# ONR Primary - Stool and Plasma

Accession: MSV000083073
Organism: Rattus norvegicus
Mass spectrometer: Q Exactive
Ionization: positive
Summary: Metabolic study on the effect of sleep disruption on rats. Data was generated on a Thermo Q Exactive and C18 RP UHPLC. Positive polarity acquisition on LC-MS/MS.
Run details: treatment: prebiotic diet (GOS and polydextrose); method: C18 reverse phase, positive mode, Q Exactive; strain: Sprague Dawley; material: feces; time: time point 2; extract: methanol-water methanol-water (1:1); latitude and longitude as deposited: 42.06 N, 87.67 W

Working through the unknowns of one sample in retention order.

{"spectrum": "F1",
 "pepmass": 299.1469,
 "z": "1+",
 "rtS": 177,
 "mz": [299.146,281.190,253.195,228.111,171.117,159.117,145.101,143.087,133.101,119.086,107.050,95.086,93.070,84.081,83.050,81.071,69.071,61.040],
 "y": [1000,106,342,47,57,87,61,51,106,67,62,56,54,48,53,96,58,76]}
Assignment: Low-mass fragments fit 171.117 C13H15+, 159.117 C12H15+, 145.101 C11H13+, 133.101 C10H13+, 119.086 C9H11+, 107.050 C7H7O+, 95.086 C7H11+, 93.070 C7H9+, 84.081 C5H10N+, 83.050 C5H7O+, 81.071 C6H9+.

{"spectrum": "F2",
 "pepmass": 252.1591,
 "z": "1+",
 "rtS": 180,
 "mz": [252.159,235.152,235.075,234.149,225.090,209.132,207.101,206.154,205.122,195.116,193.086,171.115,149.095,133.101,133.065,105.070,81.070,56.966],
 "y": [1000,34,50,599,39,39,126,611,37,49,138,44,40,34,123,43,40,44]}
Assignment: Likely formula C14H21NO3 ([M+H]+, ion C14H22NO3+). Confidence 0.85.
Ranked candidates for C14H21NO3 [M+H]+: CC(C)CC(NCCc1ccc(O)cc1)C(=O)O 10%; 8-(5-hydroxy-6-methyl-2-pyridinyl)octanoic acid, Cc1nc(CCCCCCCC(=O)O)ccc1O 6%; 2-[(2-hydroxy-2-phenylethyl)amino]-4-methylpentanoic acid, CC(C)CC(NCC(O)c1ccccc1)C(=O)O 5%; other 79%
Peak assignments: m/z 81.070 C6H9+; m/z 105.070 C8H9+; m/z 133.065 C9H9O+; m/z 133.101 C10H13+; m/z 149.095 C10H13O+; m/z 193.086 C11H13O3+ (C3H9N lost); m/z 205.122 C13H17O2+ (CH5NO lost); m/z 206.154 C13H20NO+ (CH2O2 lost); m/z 207.101 C12H15O3+ (C2H7N lost); m/z 234.149 C14H20NO2+ (H2O lost); m/z 252.159 C14H22NO3+ precursor

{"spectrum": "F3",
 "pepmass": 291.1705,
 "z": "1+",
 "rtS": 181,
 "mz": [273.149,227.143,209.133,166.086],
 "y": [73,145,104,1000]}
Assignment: Best ion formula, uncertain: C19H24NaO+. This ion alone may not settle the call. Much of the strong signal is not assigned to this ion.

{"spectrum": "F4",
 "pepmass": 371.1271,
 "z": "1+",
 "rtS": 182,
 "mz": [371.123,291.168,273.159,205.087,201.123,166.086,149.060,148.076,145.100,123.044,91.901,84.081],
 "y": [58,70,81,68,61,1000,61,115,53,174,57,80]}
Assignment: Low-mass fragments fit 123.044 C7H7O2+, 84.081 C5H10N+. Candidate ion formulas, none certain: C16H23N2O6S+ (score 0.33, explains 74%).

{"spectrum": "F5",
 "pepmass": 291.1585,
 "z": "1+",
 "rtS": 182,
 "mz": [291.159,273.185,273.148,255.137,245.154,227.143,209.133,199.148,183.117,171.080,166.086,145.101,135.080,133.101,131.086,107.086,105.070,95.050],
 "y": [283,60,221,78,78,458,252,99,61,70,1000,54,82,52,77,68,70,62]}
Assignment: Best ion formula, uncertain: C17H23O4+.

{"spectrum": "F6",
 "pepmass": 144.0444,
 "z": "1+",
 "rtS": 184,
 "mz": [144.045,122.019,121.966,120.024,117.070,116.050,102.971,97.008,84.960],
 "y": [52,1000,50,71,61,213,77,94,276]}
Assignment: Best ion formula, uncertain: C9H6NO+. A better scan would help confirm this. Much of the strong signal is not assigned to this ion.

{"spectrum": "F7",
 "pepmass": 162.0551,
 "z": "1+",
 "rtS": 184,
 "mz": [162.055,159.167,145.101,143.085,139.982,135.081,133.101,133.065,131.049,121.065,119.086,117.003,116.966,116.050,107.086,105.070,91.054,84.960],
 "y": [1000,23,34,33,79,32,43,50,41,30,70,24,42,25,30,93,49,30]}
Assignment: Best ion formula, uncertain: C9H8NO2+.

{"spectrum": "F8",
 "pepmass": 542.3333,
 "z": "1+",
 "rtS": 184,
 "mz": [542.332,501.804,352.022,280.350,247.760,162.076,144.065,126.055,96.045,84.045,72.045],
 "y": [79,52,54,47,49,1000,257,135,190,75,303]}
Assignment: Low-mass fragments fit 144.065 C6H10NO3+, 126.055 C6H8NO2+, 96.045 C5H6NO+, 84.045 C4H6NO+.

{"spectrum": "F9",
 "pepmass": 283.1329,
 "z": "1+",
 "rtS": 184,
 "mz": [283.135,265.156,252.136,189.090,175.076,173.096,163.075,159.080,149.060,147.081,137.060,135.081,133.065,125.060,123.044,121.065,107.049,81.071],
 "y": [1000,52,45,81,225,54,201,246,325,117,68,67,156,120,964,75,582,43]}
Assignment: Candidate ion formulas, none certain: C18H19O3+ (score 0.86, explains 76%). If C18H19O3+: peaks explained: 175.076 C11H11O2+, 173.096 C12H13O+, 163.075 C10H11O2+, 159.080 C11H11O+, 149.060 C9H9O2+, 147.081 C10H11O+, 137.060 C8H9O2+, 135.081 C9H11O+, 133.065 C9H9O+, 125.060 C7H9O2+, 123.044 C7H7O2+, 121.065 C8H9O+, 107.049 C7H7O+, 81.071 C6H9+.

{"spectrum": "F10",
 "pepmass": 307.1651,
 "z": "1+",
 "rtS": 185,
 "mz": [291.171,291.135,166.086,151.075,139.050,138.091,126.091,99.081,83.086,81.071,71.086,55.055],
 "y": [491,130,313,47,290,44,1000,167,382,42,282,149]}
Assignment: Best ion formula, uncertain: C16H23N2O4+. A better scan would help confirm this. Confidence 0.70.
Peak assignments: m/z 55.055 C4H7+; m/z 71.086 C5H11+; m/z 81.071 C6H9+; m/z 83.086 C6H11+; m/z 99.081 C6H11O+; m/z 126.091 C7H12NO+; m/z 138.091 C8H12NO+; m/z 139.050 C6H7N2O2+; m/z 151.075 C9H11O2+; m/z 166.086 C9H12NO2+; m/z 291.135 C15H19N2O4+ (CH4 lost)

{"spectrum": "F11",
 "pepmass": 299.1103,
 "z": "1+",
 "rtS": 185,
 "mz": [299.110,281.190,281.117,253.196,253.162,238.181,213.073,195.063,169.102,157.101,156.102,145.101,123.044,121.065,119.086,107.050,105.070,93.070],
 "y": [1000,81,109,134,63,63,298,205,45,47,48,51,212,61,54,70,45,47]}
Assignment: Tentatively 3R-[3R-(3R-Hydroxybutyryloxy)-butyryloxy)buteric acid, CC(O)CC(=O)OC(C)CC(=O)OC(C)CC(=O)O or a related isomer (C12H20O7, [M+Na]+). Confidence 0.50.
Ranked candidates for C12H20O7 [M+Na]+: 3R-[3R-(3R-Hydroxybutyryloxy)-butyryloxy)buteric acid, CC(O)CC(=O)OC(C)CC(=O)OC(C)CC(=O)O 36%; other 64%
Peak assignments: m/z 93.070 C7H9+; m/z 105.070 C8H9+; m/z 107.050 C7H7O+; m/z 119.086 C9H11+; m/z 121.065 C8H9O+; m/z 123.044 C7H7O2+; m/z 145.101 C11H13+; m/z 157.101 C12H13+; m/z 195.063 C8H12NaO4+; m/z 213.073 C8H14NaO5+ (C4H6O2 lost); m/z 299.110 C12H20NaO7+ precursor

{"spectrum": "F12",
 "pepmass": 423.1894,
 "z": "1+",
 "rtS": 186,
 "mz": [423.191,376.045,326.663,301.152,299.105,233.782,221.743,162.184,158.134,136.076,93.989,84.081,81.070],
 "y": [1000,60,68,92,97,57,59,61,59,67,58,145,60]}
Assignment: Best ion formula, uncertain: C22H28N2NaO5+. This ion alone may not settle the call. Confidence 0.70.
Peak assignments: m/z 81.070 C6H9+; m/z 84.081 C5H10N+; m/z 136.076 C8H10NO+; m/z 301.152 C15H22N2NaO3+; m/z 423.191 C22H28N2NaO5+ precursor

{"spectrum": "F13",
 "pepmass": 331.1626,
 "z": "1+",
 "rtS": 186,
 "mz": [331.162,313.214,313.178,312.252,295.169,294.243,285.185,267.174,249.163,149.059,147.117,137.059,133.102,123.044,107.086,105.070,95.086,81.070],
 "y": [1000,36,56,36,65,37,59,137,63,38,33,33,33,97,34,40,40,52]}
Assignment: Low-mass fragments fit 147.117 C11H15+, 133.102 C10H13+, 123.044 C7H7O2+, 107.086 C8H11+, 105.070 C8H9+, 95.086 C7H11+, 81.070 C6H9+.

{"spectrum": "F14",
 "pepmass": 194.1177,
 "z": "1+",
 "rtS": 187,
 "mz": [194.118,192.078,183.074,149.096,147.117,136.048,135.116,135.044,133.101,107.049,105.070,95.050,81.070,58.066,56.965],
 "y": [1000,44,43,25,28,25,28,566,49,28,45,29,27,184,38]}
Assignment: [M]+ of C11H16NO2; best candidate, uncertain: (4-carboxyphenyl)methyl-trimethylazanium, C[N+](C)(C)Cc1ccc(C(=O)O)cc1. Confidence 0.54.
Ranked candidates for C11H16NO2 [M]+: (4-carboxyphenyl)methyl-trimethylazanium, C[N+](C)(C)Cc1ccc(C(=O)O)cc1 54%; (3-carboxyphenyl)methyl-trimethylazanium, C[N+](C)(C)Cc1cccc(C(=O)O)c1 6%; other 40%
Peak assignments: m/z 58.066 C3H8N+; m/z 81.070 C6H9+; m/z 95.050 C6H7O+ (C5H9NO lost); m/z 105.070 C8H9+ (C3H7NO2 lost); m/z 107.049 C7H7O+ (C4H9NO lost); m/z 133.101 C10H13+ (CH3NO2 lost); m/z 135.044 C8H7O2+ (C3H9N lost); m/z 135.116 C10H15+ (CHNO2 lost); m/z 149.096 C10H13O+ (CH3NO lost); m/z 194.118 C11H16NO2+ precursor

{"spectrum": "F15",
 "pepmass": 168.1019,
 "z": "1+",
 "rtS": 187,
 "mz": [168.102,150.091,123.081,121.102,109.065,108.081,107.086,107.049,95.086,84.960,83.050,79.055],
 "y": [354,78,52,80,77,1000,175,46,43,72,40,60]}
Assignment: Likely formula C9H13NO2 ([M+H]+, ion C9H14NO2+). Confidence 0.87.
Peak assignments: m/z 79.055 C6H7+ (C3H7NO2 lost); m/z 83.050 C5H7O+ (C4H7NO lost); m/z 95.086 C7H11+ (C2H3NO2 lost); m/z 107.049 C7H7O+ (C2H7NO lost); m/z 107.086 C8H11+ (CH3NO2 lost); m/z 108.081 C7H10N+ (C2H4O2 lost); m/z 109.065 C7H9O+ (C2H5NO lost); m/z 123.081 C8H11O+ (CH3NO lost); m/z 150.091 C9H12NO+ (H2O lost); m/z 168.102 C9H14NO2+ precursor
